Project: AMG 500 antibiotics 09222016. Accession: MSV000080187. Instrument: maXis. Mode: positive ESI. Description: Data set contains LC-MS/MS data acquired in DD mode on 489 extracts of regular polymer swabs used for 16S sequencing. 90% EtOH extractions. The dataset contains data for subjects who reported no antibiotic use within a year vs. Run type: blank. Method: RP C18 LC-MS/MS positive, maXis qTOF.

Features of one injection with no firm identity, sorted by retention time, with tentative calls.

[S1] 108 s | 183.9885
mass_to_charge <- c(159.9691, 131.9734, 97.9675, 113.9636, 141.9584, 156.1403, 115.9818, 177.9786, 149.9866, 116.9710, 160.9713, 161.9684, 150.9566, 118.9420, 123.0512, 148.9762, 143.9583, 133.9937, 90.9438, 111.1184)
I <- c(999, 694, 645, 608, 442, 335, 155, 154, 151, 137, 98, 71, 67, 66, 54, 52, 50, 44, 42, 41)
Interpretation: Reads as inorganic or metal-containing ion.

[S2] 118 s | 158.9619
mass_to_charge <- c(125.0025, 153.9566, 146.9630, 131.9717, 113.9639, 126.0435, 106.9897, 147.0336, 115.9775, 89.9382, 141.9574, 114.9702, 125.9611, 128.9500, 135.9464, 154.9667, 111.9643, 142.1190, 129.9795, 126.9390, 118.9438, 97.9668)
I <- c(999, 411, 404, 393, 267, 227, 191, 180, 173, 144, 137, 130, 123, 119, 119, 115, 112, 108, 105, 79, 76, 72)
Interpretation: Reads as inorganic or metal-containing ion.

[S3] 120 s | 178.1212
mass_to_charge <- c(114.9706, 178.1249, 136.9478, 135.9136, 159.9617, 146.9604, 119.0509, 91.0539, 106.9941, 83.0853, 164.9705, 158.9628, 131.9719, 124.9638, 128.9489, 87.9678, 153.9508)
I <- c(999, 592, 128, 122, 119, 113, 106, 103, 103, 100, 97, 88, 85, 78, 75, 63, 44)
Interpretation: Fragments with one fitting formula: 91.0539 C7H7+, 83.0853 C6H11+.

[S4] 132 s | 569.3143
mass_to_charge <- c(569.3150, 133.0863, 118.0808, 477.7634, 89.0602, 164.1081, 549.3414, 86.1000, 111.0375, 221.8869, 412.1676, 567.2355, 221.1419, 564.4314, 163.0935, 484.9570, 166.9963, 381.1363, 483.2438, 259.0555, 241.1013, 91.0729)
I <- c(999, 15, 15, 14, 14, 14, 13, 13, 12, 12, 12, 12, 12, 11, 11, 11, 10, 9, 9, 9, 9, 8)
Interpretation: Ion formula C24H50NaO13+; adduct and structure open. Another ion of the same compound would help confirm this.

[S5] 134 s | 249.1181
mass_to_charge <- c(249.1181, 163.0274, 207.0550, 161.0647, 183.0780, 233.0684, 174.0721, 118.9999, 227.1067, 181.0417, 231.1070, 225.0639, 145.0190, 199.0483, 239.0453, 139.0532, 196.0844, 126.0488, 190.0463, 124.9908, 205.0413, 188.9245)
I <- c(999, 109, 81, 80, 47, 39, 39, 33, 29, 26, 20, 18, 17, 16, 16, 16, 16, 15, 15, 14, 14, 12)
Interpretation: Losses from the precursor: H2O to 231.1070.

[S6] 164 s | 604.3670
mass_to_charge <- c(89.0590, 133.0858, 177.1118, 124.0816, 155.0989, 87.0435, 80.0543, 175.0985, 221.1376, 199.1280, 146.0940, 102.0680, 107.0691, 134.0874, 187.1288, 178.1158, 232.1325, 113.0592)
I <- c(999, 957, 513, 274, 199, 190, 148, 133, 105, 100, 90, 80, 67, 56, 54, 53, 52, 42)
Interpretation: Fragments with one fitting formula: 89.0590 C4H9O2+, 87.0435 C4H7O2+. Often a marker: 89.0590 (polyethylene glycol unit); isomers are possible.

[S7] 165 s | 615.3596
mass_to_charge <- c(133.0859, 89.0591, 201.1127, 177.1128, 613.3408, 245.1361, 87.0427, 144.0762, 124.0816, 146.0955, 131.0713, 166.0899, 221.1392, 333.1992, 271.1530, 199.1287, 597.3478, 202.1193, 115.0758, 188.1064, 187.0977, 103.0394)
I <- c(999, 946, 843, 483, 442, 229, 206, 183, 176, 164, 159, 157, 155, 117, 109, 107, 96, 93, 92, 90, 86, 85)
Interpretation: Fragments with one fitting formula: 144.0762 C5H10N3O2+, 115.0758 C6H11O2+, 103.0394 C4H7O3+, 89.0591 C4H9O2+. Often a marker: 89.0591 (polyethylene glycol unit); isomers are possible.

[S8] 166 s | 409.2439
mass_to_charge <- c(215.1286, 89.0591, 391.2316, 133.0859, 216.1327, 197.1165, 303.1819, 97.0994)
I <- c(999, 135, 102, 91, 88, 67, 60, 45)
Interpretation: Ion C19H37O9+, likely [M+H]+ of C19H36O9; structure open.
Peaks:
m/z 391.2316 C19H35O8+
m/z 303.1819 C15H27O6+
m/z 215.1286 C11H19O4+
m/z 197.1165 C11H17O3+
m/z 133.0859 C6H13O3+
m/z 89.0591 C4H9O2+
Chance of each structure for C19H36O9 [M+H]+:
O=C(O)CCCCCCCC(=O)OCCOCCOCCOCCOCCO (in silico) 0.20
something else 0.80
